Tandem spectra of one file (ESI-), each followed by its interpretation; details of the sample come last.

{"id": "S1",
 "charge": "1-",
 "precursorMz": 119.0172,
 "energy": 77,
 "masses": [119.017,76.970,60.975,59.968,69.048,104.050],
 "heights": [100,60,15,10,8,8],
 "ann": ["C4H7O2S- precursor","CHO2S-","CHOS-","","",""]}
Annotation: Tentative composition C4H7O2S-. Likely class: Sulfonyls. (p = 0.51). Elutes at 343 s.

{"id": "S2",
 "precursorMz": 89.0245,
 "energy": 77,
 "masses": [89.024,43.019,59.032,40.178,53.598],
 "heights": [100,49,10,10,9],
 "ann": ["C3H5O3- precursor","C2H3O-","","",""]}
Annotation: Ion formula C3H5O3-; adduct and structure open. A better scan would help confirm this. (p = 0.98). Elutes at 344 s.

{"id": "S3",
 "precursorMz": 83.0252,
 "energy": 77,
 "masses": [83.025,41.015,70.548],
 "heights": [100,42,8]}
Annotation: C3H3N2O-; most likely C3H4N2O as [M-H]-. No structure assigned. A better scan would help confirm this. (p = 0.92). Elutes at 346 s.
Candidates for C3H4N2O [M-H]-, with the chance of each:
  N-cyanoacetamide, CC(=O)NC#N 0.38
  not listed 0.62

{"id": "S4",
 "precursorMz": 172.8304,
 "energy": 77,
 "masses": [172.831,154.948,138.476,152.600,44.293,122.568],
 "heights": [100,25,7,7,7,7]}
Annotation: Reads as inorganic or metal-containing ion. A better scan would help confirm this. (p = 0.78). Elutes at 344 s.

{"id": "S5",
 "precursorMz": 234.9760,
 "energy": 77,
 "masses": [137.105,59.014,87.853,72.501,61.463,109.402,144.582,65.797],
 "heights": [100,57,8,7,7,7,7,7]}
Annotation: Reads as inorganic or metal-containing ion. A better scan would help confirm this. (p = 0.78) The spectrum may be mixed. Elutes at 341 s.

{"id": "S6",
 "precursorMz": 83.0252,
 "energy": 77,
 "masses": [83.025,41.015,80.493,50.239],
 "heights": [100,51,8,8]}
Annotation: Ion formula C3H3N2O-; adduct and structure open. A better scan would help confirm this. (p = 0.98). Elutes at 342 s.

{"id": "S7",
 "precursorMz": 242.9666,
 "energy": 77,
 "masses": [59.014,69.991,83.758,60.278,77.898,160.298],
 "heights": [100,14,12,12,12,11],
 "ann": ["C2H3O2-","","","","",""]}
Annotation: C9H8BrO3-; most likely C9H9BrO3 as [M-H]-. No structure assigned. (p = 0.71). Elutes at 345 s.
Candidates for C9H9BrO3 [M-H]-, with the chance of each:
  (3-bromo-4-hydroxyphenyl)methyl acetate, CC(=O)OCc1ccc(O)c(Br)c1 0.07
  (5-bromo-2-hydroxyphenyl)methyl acetate, CC(=O)OCc1cc(Br)ccc1O (in silico) 0.04
  not listed 0.89

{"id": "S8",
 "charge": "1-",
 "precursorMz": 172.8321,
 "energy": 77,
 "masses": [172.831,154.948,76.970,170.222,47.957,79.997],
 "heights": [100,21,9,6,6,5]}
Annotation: Reads as inorganic or metal-containing ion. (p = 0.65). Elutes at 346 s.

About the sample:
Sample origin: Escherichia coli
Mass spectrometer: Thermo Orbitrap Exploris 240
Sample metadata: material: bacterial cell pellet; time: 4 h; dose: 4x MIC; strain: clinical isolate
Title: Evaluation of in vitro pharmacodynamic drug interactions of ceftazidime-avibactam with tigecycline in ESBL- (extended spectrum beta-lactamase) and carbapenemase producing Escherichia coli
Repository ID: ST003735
